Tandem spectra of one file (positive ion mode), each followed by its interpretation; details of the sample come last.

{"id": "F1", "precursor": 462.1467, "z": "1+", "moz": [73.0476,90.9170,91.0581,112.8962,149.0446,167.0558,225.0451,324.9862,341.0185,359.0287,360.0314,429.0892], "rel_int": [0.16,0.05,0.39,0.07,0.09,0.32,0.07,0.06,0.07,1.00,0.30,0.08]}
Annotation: Reads as siloxane background ion. Retention time: 45.0 min. Energy setting: 30.

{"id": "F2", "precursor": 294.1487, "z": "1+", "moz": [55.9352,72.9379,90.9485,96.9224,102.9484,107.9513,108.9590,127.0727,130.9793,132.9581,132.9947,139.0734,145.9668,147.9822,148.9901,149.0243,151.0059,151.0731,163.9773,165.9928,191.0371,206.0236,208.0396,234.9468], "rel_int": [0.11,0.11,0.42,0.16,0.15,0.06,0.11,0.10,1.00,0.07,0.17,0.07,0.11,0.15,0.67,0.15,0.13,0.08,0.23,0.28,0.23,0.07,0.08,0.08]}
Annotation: Reads as iron adduct ion (FeC12H30O4+). Retention time: 45.0 min. Energy setting: 30.

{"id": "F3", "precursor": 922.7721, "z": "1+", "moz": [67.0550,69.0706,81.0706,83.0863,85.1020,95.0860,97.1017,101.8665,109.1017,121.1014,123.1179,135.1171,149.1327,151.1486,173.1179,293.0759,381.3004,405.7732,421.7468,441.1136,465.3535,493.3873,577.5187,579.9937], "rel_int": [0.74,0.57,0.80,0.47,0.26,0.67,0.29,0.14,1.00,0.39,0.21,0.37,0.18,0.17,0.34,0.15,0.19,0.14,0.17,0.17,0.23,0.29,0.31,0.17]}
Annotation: No confident match or formula. Retention time: 45.0 min. Energy setting: 30.

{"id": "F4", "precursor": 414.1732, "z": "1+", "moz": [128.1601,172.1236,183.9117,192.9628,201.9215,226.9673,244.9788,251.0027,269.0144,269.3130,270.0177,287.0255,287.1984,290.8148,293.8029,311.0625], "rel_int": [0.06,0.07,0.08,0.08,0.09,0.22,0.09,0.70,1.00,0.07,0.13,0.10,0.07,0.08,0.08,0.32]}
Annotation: Reads as iron adduct ion (FeC16H38O6S+). Retention time: 45.1 min. Energy setting: 30.

{"id": "F5", "precursor": 304.2482, "z": "1+", "moz": [69.0707,111.1174,112.1207,199.1697], "rel_int": [0.28,1.00,0.08,0.07], "annotation": ["C5H9+","C8H15+","","C12H23O2+"]}
Annotation: [M+NH4]+ of C16H30O4, probably 2,2,4-Trimethyl-1,3-pentadienol diisobutyrate, CC(C)C(=O)OCC(C)(C)C(OC(=O)C(C)C)C(C)C. Likely class: Carboxylic acids and derivatives. Retention time: 45.1 min. Energy setting: 30.
Ranked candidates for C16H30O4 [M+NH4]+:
- 2,2,4-Trimethyl-1,3-pentadienol diisobutyrate, CC(C)C(=O)OCC(C)(C)C(OC(=O)C(C)C)C(C)C (87%)
- (3-butanoyloxy-2,2,4-trimethylpentyl) butanoate, CCCC(=O)OCC(C)(C)C(OC(=O)CCC)C(C)C (4%)
- not listed (9%)

{"id": "F6", "precursor": 435.1764, "moz": [57.0345,75.0449,93.0553,106.0658,132.0446,144.8287,150.0556,218.9768], "rel_int": [0.29,0.84,1.00,0.24,0.57,0.19,0.23,0.18], "annotation": ["C3H5O+","C3H7O2+","C3H9O3+","C7H8N+","C8H6NO+","","C8H8NO2+",""]}
Annotation: Ion formula probably C21H27N2O8+. Retention time: 45.1 min. Energy setting: 30.
Ranked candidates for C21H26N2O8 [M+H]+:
- O=C(Nc1ccc(Cc2ccc(NC(=O)OCC(O)CO)cc2)cc1)OCC(O)CO (in silico) (18%)
- not listed (82%)

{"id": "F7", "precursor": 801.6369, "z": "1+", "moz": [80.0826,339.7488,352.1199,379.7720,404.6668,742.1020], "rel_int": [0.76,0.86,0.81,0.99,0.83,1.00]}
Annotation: The ion is C48H90KO6+. Another ion of the same compound would help confirm this. Much of the strong signal is not assigned to this ion. Retention time: 45.1 min. Energy setting: 30.

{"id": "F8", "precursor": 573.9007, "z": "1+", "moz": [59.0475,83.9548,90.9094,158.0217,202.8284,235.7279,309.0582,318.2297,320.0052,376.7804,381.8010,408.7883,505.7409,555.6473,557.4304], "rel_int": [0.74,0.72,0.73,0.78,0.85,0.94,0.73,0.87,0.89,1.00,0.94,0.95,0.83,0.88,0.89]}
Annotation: Reads as inorganic or metal-containing ion. Retention time: 45.2 min. Energy setting: 30.

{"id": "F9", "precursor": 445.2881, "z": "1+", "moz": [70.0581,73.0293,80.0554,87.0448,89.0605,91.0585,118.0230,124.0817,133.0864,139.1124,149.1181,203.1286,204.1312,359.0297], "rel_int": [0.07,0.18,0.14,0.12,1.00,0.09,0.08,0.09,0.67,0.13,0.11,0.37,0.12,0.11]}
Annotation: Unknown. Retention time: 45.2 min. Energy setting: 30.

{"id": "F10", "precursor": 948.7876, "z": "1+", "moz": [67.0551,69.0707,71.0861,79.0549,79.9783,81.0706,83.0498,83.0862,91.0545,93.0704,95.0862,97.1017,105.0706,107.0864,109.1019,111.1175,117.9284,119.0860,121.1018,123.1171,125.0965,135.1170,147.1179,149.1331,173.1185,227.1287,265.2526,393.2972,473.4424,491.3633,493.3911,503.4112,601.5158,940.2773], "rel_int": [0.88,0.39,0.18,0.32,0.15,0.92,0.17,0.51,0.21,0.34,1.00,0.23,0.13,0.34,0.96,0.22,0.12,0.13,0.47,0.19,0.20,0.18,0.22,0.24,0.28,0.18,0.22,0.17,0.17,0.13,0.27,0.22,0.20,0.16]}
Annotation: No annotation. Retention time: 45.2 min. Energy setting: 30.

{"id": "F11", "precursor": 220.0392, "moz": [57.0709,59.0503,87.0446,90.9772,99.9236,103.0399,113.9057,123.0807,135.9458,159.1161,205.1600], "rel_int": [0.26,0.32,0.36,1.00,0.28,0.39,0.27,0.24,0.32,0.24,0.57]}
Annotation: No annotation. Retention time: 45.2 min. Energy setting: 30.

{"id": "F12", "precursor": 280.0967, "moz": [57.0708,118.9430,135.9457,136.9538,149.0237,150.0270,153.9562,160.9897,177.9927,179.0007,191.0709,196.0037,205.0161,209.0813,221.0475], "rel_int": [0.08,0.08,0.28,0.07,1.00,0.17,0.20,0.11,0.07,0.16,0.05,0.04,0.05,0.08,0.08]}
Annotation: Formula candidates: C17H14NO3+ (score 0.46, explains 36%). Retention time: 45.4 min. Energy setting: 30.

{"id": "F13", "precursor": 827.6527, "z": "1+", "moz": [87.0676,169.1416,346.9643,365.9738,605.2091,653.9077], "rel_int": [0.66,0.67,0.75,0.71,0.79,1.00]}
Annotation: The ion is C50H92KO6+. Another ion of the same compound would help confirm this. Much of the strong signal is not assigned to this ion. Retention time: 45.4 min. Energy setting: 30.

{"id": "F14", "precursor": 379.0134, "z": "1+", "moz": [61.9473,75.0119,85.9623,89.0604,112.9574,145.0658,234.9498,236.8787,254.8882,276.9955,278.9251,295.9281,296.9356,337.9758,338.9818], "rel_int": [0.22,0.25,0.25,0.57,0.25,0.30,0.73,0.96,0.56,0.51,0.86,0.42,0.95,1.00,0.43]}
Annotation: Reads as inorganic or metal-containing ion. Retention time: 45.4 min. Energy setting: 30.

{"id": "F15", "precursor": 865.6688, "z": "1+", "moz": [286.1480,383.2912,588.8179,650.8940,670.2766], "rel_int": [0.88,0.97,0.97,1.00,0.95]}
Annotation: Ion formula probably C53H94KO6+. Another ion of the same compound would help confirm this. Much of the strong signal is not assigned to this ion. Retention time: 45.4 min. Energy setting: 30.

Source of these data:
Organism listed for the study: Reticulitermes speratus
MS platform: Q Exactive
Run details: isolate: WMC_MT552; organism: Reticulitermes speratus; tissue: Worker midgut content
